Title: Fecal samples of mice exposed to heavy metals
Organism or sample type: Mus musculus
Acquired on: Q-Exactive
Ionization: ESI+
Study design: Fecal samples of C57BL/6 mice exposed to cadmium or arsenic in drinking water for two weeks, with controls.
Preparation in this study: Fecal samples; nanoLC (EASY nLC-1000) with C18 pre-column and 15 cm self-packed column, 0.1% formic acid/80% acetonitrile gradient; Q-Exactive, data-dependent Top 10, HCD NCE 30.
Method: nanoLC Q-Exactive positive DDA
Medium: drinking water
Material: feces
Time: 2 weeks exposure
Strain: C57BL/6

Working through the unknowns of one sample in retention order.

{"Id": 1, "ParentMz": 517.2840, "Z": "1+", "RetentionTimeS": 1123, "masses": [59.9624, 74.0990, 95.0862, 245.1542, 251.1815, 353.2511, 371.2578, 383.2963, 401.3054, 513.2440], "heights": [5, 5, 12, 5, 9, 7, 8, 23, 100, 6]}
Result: Ion formula probably C26H45O8S+.

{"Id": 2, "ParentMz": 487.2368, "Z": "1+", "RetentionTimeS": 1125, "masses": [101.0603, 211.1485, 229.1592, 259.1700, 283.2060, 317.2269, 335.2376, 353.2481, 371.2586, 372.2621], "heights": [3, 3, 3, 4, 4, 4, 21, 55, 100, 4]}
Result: Composition C24H39O8S+; not identified further. A better scan would help confirm this.

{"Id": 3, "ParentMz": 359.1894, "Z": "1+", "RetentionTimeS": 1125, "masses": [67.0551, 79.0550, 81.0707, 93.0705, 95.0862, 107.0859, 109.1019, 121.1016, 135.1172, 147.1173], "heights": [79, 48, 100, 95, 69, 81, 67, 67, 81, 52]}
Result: By mass alone: 147.1173 C11H15+, 135.1172 C10H15+, 121.1016 C9H13+, 109.1019 C8H13+, 107.0859 C8H11+, 95.0862 C7H11+, 93.0705 C7H9+, 81.0707 C6H9+, 79.0550 C6H7+, 67.0551 C5H7+. Formula candidates: C18H31O5S+ (score 0.34, explains 100%); C21H28ClN2O+ (score 0.12, explains 95%). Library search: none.
